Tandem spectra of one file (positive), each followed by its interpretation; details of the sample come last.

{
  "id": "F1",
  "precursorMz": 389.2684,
  "ms2": [[133.1003,37,"C10H13+"],[145.1002,32,"C11H13+"],[159.1167,42,"C12H15+"],[227.1420,32,"C16H19O+"],[245.1525,34,"C16H21O2+"],[317.2267,34],[335.2350,86,"C24H31O+ loss of 3 H2O"],[353.2464,100,"C24H33O2+ loss of 2 H2O"],[354.2508,38],[355.2621,44]]
}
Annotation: Tentatively CC(CCC(=O)O)C1CCC2C3C(=O)C(O)C4CC(O)CCC4(C)C3CCC12C or a related isomer (C24H38O5, [M+H-H2O]+). Class: Steroids and steroid derivatives. Elutes at 293 s.
Ranked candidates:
3,12-Diketocholanic acid, CC(CCC(=O)O)C1CCC2C3CCC4CC(=O)CCC4(C)C3CC(=O)C12C as [M+H]+ 0.27
CC(CCC(=O)O)C1CCC2C3C(=O)C(O)C4CC(O)CCC4(C)C3CCC12C as [M+H-H2O]+ 0.06
7-Ketodeoxycholic acid, CC(CCC(=O)O)C1CCC2C3C(=O)CC4CC(O)CCC4(C)C3CC(O)C12C as [M+H-H2O]+ 0.04
3,7-Diketocholanic acid, CC(CCC(=O)O)C1CCC2C3C(=O)CC4CC(=O)CCC4(C)C3CCC12C as [M+H]+ 0.03
CC(CCC(=O)O)C1CCC2C3C(=O)CC4CC(O)CCC4(C)C3C(O)CC12C as [M+H-H2O]+ 0.03
other 0.57

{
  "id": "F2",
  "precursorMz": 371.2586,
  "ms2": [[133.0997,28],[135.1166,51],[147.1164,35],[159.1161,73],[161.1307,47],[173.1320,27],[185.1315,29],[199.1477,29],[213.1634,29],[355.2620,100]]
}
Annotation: The ion is C24H35O3+. Elutes at 297 s.

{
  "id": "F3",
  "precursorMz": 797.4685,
  "ms2": [[141.0175,28,"C6H5O4+"],[159.0272,21],[163.0591,22,"C6H11O5+"],[203.1791,20,"C15H23+"],[217.1939,13,"C16H25+"],[405.3554,17,"C23H49O5+"],[423.3615,100,"C30H47O+"],[424.3634,20],[441.3730,82],[442.3783,22]]
}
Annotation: Tentatively Soyasaponin III, CC1(C)CC(O)C2(C)CCC3(C)C(=CCC4C5(C)CCC(OC6OC(C(=O)O)C(O)C(O)C6OC6OC(CO)C(O)C(O)C6O)C(C)(CO)C5CCC43C)C2C1 or a related isomer (C42H68O14, [M+H]+). Class: Prenol lipids. Elutes at 322 s.
Ranked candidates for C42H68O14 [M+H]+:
Soyasaponin III, CC1(C)CC(O)C2(C)CCC3(C)C(=CCC4C5(C)CCC(OC6OC(C(=O)O)C(O)C(O)C6OC6OC(CO)C(O)C(O)C6O)C(C)(CO)C5CCC43C)C2C1 0.69
CC1(C)CC2C3=CCC4C5(C)CCC(OC6OC(C(=O)O)C(O)C(O)C6OC6OC(CO)C(O)C(O)C6O)C(C)(CO)C5CCC4(C)C3(C)CCC2(C)CC1O 0.07
other 0.24

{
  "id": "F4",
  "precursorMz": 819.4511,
  "ms2": [[343.0653,4,"C14H15O10+"],[361.0733,13,"C12H18NaO11+"],[362.0865,2],[427.2150,3,"C18H35O11+"],[431.2541,5,"C27H36NaO3+"],[449.2607,4],[450.2648,2],[819.4497,100,"precursor"]]
}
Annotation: C42H68NaO14+; most likely C42H68O14 as [M+Na]+. No structure assigned. A better scan would help confirm this. Elutes at 323 s.
Ranked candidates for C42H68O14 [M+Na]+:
Soyasaponin III, CC1(C)CC(O)C2(C)CCC3(C)C(=CCC4C5(C)CCC(OC6OC(C(=O)O)C(O)C(O)C6OC6OC(CO)C(O)C(O)C6O)C(C)(CO)C5CCC43C)C2C1 0.42
CC1(C)CC2C3=CCC4C5(C)CCC(OC6OC(C(=O)O)C(O)C(O)C6OC6OC(CO)C(O)C(O)C6O)C(C)(CO)C5CCC4(C)C3(C)CCC2(C)CC1O 0.12
other 0.46

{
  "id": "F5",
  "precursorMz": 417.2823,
  "ms2": [[107.0855,1,"C8H11+"],[119.0851,15,"C9H11+"],[120.0896,2],[135.0793,2,"C9H11O+"],[417.2819,100,"precursor"]]
}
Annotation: Best ion formula, uncertain: C20H42NaO7+. This ion alone may not settle the call. Elutes at 349 s.

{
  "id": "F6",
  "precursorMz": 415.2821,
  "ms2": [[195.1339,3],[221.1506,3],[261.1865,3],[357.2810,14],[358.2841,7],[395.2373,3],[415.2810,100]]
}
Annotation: The ion is C24H40NaO4+. May be an in-source fragment. Elutes at 360 s.

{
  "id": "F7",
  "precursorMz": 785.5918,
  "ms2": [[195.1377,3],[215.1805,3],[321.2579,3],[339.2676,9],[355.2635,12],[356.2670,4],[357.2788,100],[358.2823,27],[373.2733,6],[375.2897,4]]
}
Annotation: The ion is C48H81O8+. Elutes at 362 s.

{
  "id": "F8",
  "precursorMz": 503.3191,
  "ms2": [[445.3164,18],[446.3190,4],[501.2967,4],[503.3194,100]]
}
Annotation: Best ion formula, uncertain: C24H48NaO9+. Elutes at 398 s.

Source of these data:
Source: Mus musculus
MS platform: maXis
Study design: Mice expressing Cre in ChAT or TH neurons were given DREADD stimulation or control injections, and fecal pellets (before and after injection) and cecal content were profiled by metabolomics. The design compares activated versus control mice, across time and gut site.
Preparation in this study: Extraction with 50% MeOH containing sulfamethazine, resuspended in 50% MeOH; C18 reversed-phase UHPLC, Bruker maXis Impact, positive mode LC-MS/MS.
Material: fecal pellet
Method: C18 UHPLC maXis positive
Time: post-injection day 5
Latitude and longitude as deposited: 34.15 N, 118.14 W
Treatment: DREADD stimulation
Genotype: TH-Cre
Extract: 50% methanol
Study: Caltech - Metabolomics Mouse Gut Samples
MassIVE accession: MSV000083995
